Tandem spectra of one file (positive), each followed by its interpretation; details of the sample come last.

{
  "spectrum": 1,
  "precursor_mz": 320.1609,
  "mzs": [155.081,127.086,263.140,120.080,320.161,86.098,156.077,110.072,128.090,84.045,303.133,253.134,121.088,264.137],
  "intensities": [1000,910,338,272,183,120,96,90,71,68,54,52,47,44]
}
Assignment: [M+H]+ of C16H21N3O4; probably Gly-Pro-Phe, NCC(=O)N1CCCC1C(=O)NC(Cc1ccccc1)C(=O)O or a near isomer. Likely class: Polypeptides. Estimated probability 0.71. Observed at 125 s.
Peak formulas, by exact mass: m/z 320.161 C16H22N3O4+ precursor | m/z 303.133 C16H19N2O4+ (loss of NH3) | m/z 263.140 C14H19N2O3+ (loss of C2H3NO) | m/z 156.077 C6H10N3O2+ | m/z 155.081 C7H11N2O2+ | m/z 127.086 C6H11N2O+ | m/z 120.080 C8H10N+ | m/z 110.072 C5H8N3+ | m/z 84.045 C4H6NO+
Possible structures for C16H21N3O4 [M+H]+ (probability): Gly-Pro-Phe, NCC(=O)N1CCCC1C(=O)NC(Cc1ccccc1)C(=O)O: 71% | something else: 29%

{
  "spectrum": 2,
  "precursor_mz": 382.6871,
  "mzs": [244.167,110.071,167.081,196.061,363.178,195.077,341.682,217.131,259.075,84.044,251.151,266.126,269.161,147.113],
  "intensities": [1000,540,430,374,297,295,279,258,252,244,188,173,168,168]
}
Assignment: Small ions: 84.044 C4H6NO+. Commonly read as 84.044 (glutamate or glutamine fragment), though other structures fit. Formula: undetermined. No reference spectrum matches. Observed at 127 s.

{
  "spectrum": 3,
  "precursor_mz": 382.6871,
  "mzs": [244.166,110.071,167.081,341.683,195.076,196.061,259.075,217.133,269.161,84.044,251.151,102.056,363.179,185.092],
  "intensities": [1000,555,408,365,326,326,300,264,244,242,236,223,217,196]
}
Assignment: Small ions: 102.056 C4H8NO2+, 84.044 C4H6NO+. Commonly read as 84.044 (glutamate or glutamine fragment), though other structures fit. Formula: undetermined. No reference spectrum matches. Observed at 128 s.

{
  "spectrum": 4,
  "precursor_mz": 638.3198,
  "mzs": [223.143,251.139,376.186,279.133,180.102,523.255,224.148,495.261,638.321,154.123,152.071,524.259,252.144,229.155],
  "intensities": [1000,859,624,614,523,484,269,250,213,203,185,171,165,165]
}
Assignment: C33H44N5O8+; most likely C33H43N5O8 as [M+H]+. No structure assigned. Estimated probability 0.82. Observed at 187 s.
Peak formulas, by exact mass: m/z 638.321 C33H44N5O8+ precursor | m/z 523.255 C28H35N4O6+ | m/z 376.186 C19H26N3O5+ | m/z 279.133 C14H19N2O4+ | m/z 251.139 C13H19N2O3+ | m/z 229.155 C11H21N2O3+ | m/z 223.143 C12H19N2O2+ | m/z 180.102 C10H14NO2+ | m/z 154.123 C9H16NO+ | m/z 152.071 C8H10NO2+

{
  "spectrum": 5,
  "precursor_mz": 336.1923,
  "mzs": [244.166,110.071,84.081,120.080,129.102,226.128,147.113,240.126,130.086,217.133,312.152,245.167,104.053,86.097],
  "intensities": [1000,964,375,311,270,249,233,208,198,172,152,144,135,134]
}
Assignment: [M+H]+ of C17H25N3O4; a weak lead is Leu-Phe-Gly, CC(C)CC(N)C(=O)NC(Cc1ccccc1)C(=O)NCC(=O)O or something close to it. Likely class: Polypeptides. This scan alone may not settle the call. Estimated probability 0.51. Observed at 123 s.
Peak formulas, by exact mass: m/z 244.166 C11H22N3O3+ (loss of C6H4O) | m/z 240.126 C15H16N2O+• | m/z 217.133 C13H17N2O+ | m/z 147.113 C6H15N2O2+ | m/z 130.086 C6H12NO2+ | m/z 129.102 C6H13N2O+ | m/z 120.080 C8H10N+ | m/z 110.071 C5H8N3+ | m/z 86.097 C5H12N+ | m/z 84.081 C5H10N+
Possible structures for C17H25N3O4 [M+H]+ (probability): Leu-Phe-Gly, CC(C)CC(N)C(=O)NC(Cc1ccccc1)C(=O)NCC(=O)O: 31% | Ile-Phe-Gly, CCC(C)C(N)C(=O)NC(Cc1ccccc1)C(=O)NCC(=O)O: 5% | something else: 64%

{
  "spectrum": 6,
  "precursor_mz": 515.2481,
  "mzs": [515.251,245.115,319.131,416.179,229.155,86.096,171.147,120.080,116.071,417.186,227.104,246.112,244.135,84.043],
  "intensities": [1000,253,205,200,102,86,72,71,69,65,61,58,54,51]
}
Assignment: C24H36N4NaO7+; most likely C24H36N4O7 as [M+Na]+. No structure assigned. Another ion of the same compound would help confirm this. Estimated probability 0.81. Observed at 185 s.
Peak formulas, by exact mass: m/z 515.251 C24H36N4NaO7+ precursor | m/z 417.186 C21H30NaO7+ (loss of C3H6N4) | m/z 246.112 C14H16NO3+ | m/z 120.080 C8H10N+ | m/z 116.071 C5H10NO2+ | m/z 86.096 C5H12N+ | m/z 84.043 C4H6NO+

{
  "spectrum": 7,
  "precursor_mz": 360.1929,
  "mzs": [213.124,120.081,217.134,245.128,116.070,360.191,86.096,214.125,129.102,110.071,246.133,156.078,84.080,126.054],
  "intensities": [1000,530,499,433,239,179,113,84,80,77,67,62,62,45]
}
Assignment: [M+H]+ of C19H25N3O4; probably Phe-Pro-Pro, NC(Cc1ccccc1)C(=O)N1CCCC1C(=O)N1CCCC1C(=O)O or a near isomer. Likely class: Polypeptides. Estimated probability 0.74. Observed at 132 s.
Peak formulas, by exact mass: m/z 360.191 C19H26N3O4+ precursor | m/z 245.128 C14H17N2O2+ | m/z 217.134 C13H17N2O+ | m/z 213.124 C10H17N2O3+ | m/z 129.102 C6H13N2O+ | m/z 126.054 C6H8NO2+ | m/z 120.081 C8H10N+ | m/z 116.070 C5H10NO2+ | m/z 110.071 C5H8N3+ | m/z 86.096 C5H12N+ | m/z 84.080 C5H10N+
Possible structures for C19H25N3O4 [M+H]+ (probability): Phe-Pro-Pro, NC(Cc1ccccc1)C(=O)N1CCCC1C(=O)N1CCCC1C(=O)O: 74% | something else: 26%

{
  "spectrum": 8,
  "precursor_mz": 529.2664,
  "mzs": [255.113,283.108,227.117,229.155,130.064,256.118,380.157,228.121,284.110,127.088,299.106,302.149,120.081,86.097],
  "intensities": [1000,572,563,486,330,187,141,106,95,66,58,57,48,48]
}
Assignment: Tentative composition C27H37N4O7+. Another ion of the same compound would help confirm this. Estimated probability 0.87. Observed at 182 s.
Peak formulas, by exact mass: m/z 380.157 C18H24N2O7+• | m/z 302.149 C16H20N3O3+ | m/z 283.108 C16H15N2O3+ | m/z 255.113 C15H15N2O2+ | m/z 229.155 C11H21N2O3+ | m/z 227.117 C14H15N2O+ | m/z 130.064 C9H8N+ | m/z 120.081 C8H10N+ | m/z 86.097 C5H12N+

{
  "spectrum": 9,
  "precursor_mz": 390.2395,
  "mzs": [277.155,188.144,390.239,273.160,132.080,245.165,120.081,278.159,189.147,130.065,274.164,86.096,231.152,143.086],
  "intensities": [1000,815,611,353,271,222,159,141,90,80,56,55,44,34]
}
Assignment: Tentative composition C21H32N3O4+. Estimated probability 0.78. Observed at 185 s.
Peak formulas, by exact mass: m/z 390.239 C21H32N3O4+ precursor | m/z 277.155 C15H21N2O3+ | m/z 273.160 C16H21N2O2+ | m/z 245.165 C15H21N2O+ | m/z 188.144 C13H18N+ | m/z 132.080 C9H10N+ | m/z 130.065 C9H8N+ | m/z 120.081 C8H10N+ | m/z 86.096 C5H12N+

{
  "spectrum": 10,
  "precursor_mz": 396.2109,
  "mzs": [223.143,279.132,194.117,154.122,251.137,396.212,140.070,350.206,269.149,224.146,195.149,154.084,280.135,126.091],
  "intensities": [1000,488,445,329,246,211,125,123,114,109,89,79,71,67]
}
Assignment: C19H30N3O6+; most likely C19H29N3O6 as [M+H]+. No structure assigned. Likely class: Carboxylic acids and derivatives. Estimated probability 0.75. Observed at 181 s.
Peak formulas, by exact mass: m/z 396.212 C19H30N3O6+ precursor | m/z 350.206 C18H28N3O4+ (loss of CH2O2) | m/z 279.132 C14H19N2O4+ | m/z 269.149 C13H21N2O4+ | m/z 223.143 C12H19N2O2+ | m/z 195.149 C11H19N2O+ | m/z 194.117 C11H16NO2+ | m/z 154.122 C9H16NO+ | m/z 140.070 C7H10NO2+ | m/z 126.091 C7H12NO+

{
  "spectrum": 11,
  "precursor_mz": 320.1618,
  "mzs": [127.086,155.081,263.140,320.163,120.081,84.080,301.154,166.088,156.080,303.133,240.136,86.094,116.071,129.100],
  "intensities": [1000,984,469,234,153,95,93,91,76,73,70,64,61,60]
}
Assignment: [M+H]+ of C16H21N3O4; probably Gly-Pro-Phe, NCC(=O)N1CCCC1C(=O)NC(Cc1ccccc1)C(=O)O or a near isomer. Likely class: Polypeptides. Estimated probability 0.71. Observed at 125 s.
Peak formulas, by exact mass: m/z 320.163 C16H22N3O4+ precursor | m/z 303.133 C16H19N2O4+ (loss of NH3) | m/z 263.140 C14H19N2O3+ (loss of C2H3NO) | m/z 156.080 C11H10N+ | m/z 155.081 C7H11N2O2+ | m/z 127.086 C6H11N2O+ | m/z 120.081 C8H10N+ | m/z 116.071 C5H10NO2+ | m/z 84.080 C5H10N+
Possible structures for C16H21N3O4 [M+H]+ (probability): Gly-Pro-Phe, NCC(=O)N1CCCC1C(=O)NC(Cc1ccccc1)C(=O)O: 71% | something else: 29%

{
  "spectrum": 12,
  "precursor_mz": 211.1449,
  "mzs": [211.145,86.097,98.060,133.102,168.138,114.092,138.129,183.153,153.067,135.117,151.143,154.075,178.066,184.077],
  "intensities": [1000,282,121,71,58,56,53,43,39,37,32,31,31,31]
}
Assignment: C11H19N2O2+; most likely C11H18N2O2 as [M+H]+. No structure assigned. Likely class: Carboxylic acids and derivatives. Estimated probability 0.74. Observed at 190 s.
Peak formulas, by exact mass: m/z 211.145 C11H19N2O2+ precursor | m/z 168.138 C10H18NO+ (loss of HNCO) | m/z 153.067 C7H9N2O2+ (loss of C4H10) | m/z 135.117 C10H15+ (loss of CH4N2O2) | m/z 133.102 C10H13+ (loss of CH6N2O2) | m/z 114.092 C6H12NO+ (loss of C5H7NO) | m/z 98.060 C5H8NO+ | m/z 86.097 C5H12N+

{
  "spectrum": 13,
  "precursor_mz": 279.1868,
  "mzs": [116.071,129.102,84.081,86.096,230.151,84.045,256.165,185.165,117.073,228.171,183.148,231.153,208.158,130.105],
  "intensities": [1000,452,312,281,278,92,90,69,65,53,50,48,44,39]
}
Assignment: Tentative composition C19H23N2+. This scan alone may not settle the call. Some main peaks are unassigned, so the spectrum may be mixed. Observed at 123 s.

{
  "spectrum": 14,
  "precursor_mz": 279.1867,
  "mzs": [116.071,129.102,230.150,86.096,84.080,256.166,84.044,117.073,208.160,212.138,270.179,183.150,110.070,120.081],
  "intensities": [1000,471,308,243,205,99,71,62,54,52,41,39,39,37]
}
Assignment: Tentative composition C19H23N2+. This scan alone may not settle the call. Some main peaks are unassigned, so the spectrum may be mixed. Observed at 122 s.

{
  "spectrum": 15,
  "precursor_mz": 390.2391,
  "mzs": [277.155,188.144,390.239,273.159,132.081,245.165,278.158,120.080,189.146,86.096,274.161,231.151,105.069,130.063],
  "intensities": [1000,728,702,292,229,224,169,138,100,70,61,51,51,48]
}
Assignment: Tentative composition C21H32N3O4+. Estimated probability 0.78. Observed at 186 s.
Peak formulas, by exact mass: m/z 390.239 C21H32N3O4+ precursor | m/z 277.155 C15H21N2O3+ | m/z 273.159 C16H21N2O2+ | m/z 245.165 C15H21N2O+ | m/z 188.144 C13H18N+ | m/z 132.081 C9H10N+ | m/z 120.080 C8H10N+ | m/z 105.069 C8H9+ | m/z 86.096 C5H12N+

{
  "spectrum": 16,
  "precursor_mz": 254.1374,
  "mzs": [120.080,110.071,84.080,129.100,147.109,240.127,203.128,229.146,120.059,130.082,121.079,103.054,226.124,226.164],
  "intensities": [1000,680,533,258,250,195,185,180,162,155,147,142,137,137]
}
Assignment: Small ions: 103.054 C8H7+, 84.080 C5H10N+. Commonly read as 84.080 (lysine or pipecolate immonium), though other structures fit. Formula: undetermined. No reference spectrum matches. Observed at 122 s.

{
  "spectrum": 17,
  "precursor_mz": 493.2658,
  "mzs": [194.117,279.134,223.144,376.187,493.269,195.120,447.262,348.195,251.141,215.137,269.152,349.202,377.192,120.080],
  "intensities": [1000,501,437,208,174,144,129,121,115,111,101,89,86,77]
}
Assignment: C24H37N4O7+; most likely C24H36N4O7 as [M+H]+. No structure assigned. Estimated probability 0.85. Observed at 185 s.
Peak formulas, by exact mass: m/z 493.269 C24H37N4O7+ precursor | m/z 447.262 C23H35N4O5+ (loss of CH2O2) | m/z 376.187 C19H26N3O5+ | m/z 348.195 C23H26NO2+ | m/z 279.134 C14H19N2O4+ | m/z 223.144 C12H19N2O2+ | m/z 215.137 C10H19N2O3+ | m/z 194.117 C11H16NO2+ | m/z 120.080 C8H10N+

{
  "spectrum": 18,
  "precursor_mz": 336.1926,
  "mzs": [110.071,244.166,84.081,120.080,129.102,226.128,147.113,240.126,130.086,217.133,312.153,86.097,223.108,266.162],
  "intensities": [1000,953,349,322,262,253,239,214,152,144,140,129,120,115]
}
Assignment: [M+H]+ of C17H25N3O4; a weak lead is Leu-Phe-Gly, CC(C)CC(N)C(=O)NC(Cc1ccccc1)C(=O)NCC(=O)O or something close to it. This scan alone may not settle the call. Estimated probability 0.50. Observed at 123 s.
Peak formulas, by exact mass: m/z 266.162 C14H22N2O3+• | m/z 244.166 C11H22N3O3+ (loss of C6H4O) | m/z 240.126 C15H16N2O+• | m/z 223.108 C11H15N2O3+ | m/z 217.133 C13H17N2O+ | m/z 147.113 C6H15N2O2+ | m/z 130.086 C6H12NO2+ | m/z 129.102 C6H13N2O+ | m/z 120.080 C8H10N+ | m/z 110.071 C5H8N3+ | m/z 86.097 C5H12N+ | m/z 84.081 C5H10N+
Possible structures for C17H25N3O4 [M+H]+ (probability): Leu-Phe-Gly, CC(C)CC(N)C(=O)NC(Cc1ccccc1)C(=O)NCC(=O)O: 31% | Ile-Phe-Gly, CCC(C)C(N)C(=O)NC(Cc1ccccc1)C(=O)NCC(=O)O: 5% | something else: 64%

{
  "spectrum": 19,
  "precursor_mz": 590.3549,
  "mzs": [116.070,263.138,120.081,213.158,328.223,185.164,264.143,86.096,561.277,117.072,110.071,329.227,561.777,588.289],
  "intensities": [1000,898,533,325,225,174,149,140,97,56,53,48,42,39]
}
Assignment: Small ions: 120.081 C8H10N+, 116.070 C5H10NO2+, 86.096 C5H12N+. Commonly read as 120.081 (phenylalanine immonium), though other structures fit. Formula: undetermined. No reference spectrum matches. Observed at 122 s.

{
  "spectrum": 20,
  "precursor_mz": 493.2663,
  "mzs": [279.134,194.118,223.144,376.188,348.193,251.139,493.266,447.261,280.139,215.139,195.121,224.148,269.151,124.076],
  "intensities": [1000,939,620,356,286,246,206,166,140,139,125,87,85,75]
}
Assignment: C24H37N4O7+; most likely C24H36N4O7 as [M+H]+. No structure assigned. Estimated probability 0.87. Observed at 184 s.
Peak formulas, by exact mass: m/z 493.266 C24H37N4O7+ precursor | m/z 447.261 C23H35N4O5+ (loss of CH2O2) | m/z 376.188 C19H26N3O5+ | m/z 279.134 C14H19N2O4+ | m/z 269.151 C13H21N2O4+ | m/z 251.139 C13H19N2O3+ | m/z 223.144 C12H19N2O2+ | m/z 215.139 C10H19N2O3+ | m/z 194.118 C11H16NO2+ | m/z 124.076 C7H10NO+

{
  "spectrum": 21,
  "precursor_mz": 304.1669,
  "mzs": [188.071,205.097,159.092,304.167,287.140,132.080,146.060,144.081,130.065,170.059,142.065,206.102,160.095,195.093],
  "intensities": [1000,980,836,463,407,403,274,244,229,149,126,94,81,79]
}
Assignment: [M+H]+ of C16H21N3O3; a weak lead is tryptophylvaline, CC(C)C(NC(=O)C(N)Cc1c[nH]c2ccccc12)C(=O)O or something close to it. Likely class: Carboxylic acids and derivatives. Estimated probability 0.56. Observed at 126 s.
Peak formulas, by exact mass: m/z 304.167 C16H22N3O3+ precursor | m/z 287.140 C16H19N2O3+ (loss of NH3) | m/z 205.097 C11H13N2O2+ (loss of C5H9NO) | m/z 188.071 C11H10NO2+ | m/z 170.059 C11H8NO+ | m/z 159.092 C10H11N2+ | m/z 146.060 C9H8NO+ | m/z 144.081 C10H10N+ | m/z 142.065 C10H8N+ | m/z 132.080 C9H10N+ | m/z 130.065 C9H8N+
Possible structures for C16H21N3O3 [M+H]+ (probability): tryptophylvaline, CC(C)C(NC(=O)C(N)Cc1c[nH]c2ccccc12)C(=O)O: 56% | Val-trp, CC(C)C(N)C(=O)NC(Cc1c[nH]c2ccccc12)C(=O)O: 11% | something else: 33%

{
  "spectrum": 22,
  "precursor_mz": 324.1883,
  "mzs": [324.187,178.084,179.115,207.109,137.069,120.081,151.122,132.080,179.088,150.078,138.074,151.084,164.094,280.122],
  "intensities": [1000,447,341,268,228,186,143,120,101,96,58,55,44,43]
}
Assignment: Small ions: 151.122 C9H15N2+, 120.081 C8H10N+. Commonly read as 120.081 (phenylalanine immonium), though other structures fit. Formula: undetermined. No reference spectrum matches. Observed at 179 s.

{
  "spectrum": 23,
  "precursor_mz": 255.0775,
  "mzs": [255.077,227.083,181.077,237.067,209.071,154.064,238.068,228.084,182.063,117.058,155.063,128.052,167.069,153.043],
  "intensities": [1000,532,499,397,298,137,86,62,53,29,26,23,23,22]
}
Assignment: C14H11N2O3+; most likely C14H10N2O3 as [M+H]+. No structure assigned. This scan alone may not settle the call. Estimated probability 0.79. Observed at 189 s.
Peak formulas, by exact mass: m/z 255.077 C14H11N2O3+ precursor | m/z 237.067 C14H9N2O2+ (loss of H2O) | m/z 209.071 C13H9N2O+ (loss of CH2O2) | m/z 181.077 C12H9N2+ (loss of C2H2O3) | m/z 154.064 C11H8N+

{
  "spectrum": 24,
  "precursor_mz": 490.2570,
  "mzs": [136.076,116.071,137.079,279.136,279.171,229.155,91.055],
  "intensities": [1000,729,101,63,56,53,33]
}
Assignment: Small ions: 136.076 C8H10NO+, 116.071 C5H10NO2+. Commonly read as 136.076 (tyrosine immonium), though other structures fit. Formula: undetermined. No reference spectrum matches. Observed at 191 s.

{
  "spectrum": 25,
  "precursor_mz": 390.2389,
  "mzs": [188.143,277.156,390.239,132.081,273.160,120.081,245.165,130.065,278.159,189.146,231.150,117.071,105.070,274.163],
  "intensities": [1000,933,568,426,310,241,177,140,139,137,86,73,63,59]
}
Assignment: Tentative composition C21H32N3O4+. Estimated probability 0.78. Observed at 184 s.
Peak formulas, by exact mass: m/z 390.239 C21H32N3O4+ precursor | m/z 277.156 C15H21N2O3+ | m/z 273.160 C16H21N2O2+ | m/z 245.165 C15H21N2O+ | m/z 231.150 C14H19N2O+ | m/z 188.143 C13H18N+ | m/z 132.081 C9H10N+ | m/z 130.065 C9H8N+ | m/z 120.081 C8H10N+ | m/z 117.071 C9H9+ | m/z 105.070 C8H9+

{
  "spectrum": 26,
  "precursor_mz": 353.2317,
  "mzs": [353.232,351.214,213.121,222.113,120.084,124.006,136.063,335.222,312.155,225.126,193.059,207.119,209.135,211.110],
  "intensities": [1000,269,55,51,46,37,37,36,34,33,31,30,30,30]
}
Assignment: Neutral losses: H2O to 335.222. Formula: undetermined. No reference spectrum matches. Observed at 191 s.

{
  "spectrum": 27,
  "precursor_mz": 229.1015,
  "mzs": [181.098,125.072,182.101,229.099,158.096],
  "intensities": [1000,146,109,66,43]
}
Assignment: [M+H]+ of C10H16N2O2S; a weak lead is cyclo(methionylpropyl), CSCCC1NC(=O)C2CCCN2C1=O or something close to it. Estimated probability 0.59. Observed at 126 s.
Peak formulas, by exact mass: m/z 229.099 C10H17N2O2S+ precursor | m/z 181.098 C9H13N2O2+ (loss of CH4S) | m/z 125.072 C6H9N2O+
Possible structures for C10H16N2O2S [M+H]+ (probability): cyclo(methionylpropyl), CSCCC1NC(=O)C2CCCN2C1=O: 59% | something else: 41%

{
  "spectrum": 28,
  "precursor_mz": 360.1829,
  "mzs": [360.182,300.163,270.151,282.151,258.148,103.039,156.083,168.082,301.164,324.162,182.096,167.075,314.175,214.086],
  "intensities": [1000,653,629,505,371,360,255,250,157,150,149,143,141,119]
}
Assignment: Tentative composition C20H26NO5+. This scan alone may not settle the call. Observed at 191 s.

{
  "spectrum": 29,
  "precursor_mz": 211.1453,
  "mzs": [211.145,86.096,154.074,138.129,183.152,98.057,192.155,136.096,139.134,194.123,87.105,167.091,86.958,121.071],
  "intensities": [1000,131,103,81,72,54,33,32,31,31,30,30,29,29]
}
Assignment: [M+H]+ of C11H18N2O2; a weak lead is Cyclo(proline-leucine), CC(C)CC1NC(=O)C2CCCN2C1=O or something close to it. Observed at 191 s.

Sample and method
Organism listed for the study: Homo sapiens
Mass spectrometer: maXis
Study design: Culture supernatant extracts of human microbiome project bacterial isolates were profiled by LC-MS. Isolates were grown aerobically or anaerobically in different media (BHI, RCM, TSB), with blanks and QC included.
Setting: anaerobic
Extract: SPE, 100% methanol elution
Material: culture supernatant
Strain: Bacteroides fragilis CL07T12C05
Medium: tryptic soy broth
Method: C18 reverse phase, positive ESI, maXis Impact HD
Data set: HMP cultures full set
Keywords: bacteria, cultures, gut
Accession: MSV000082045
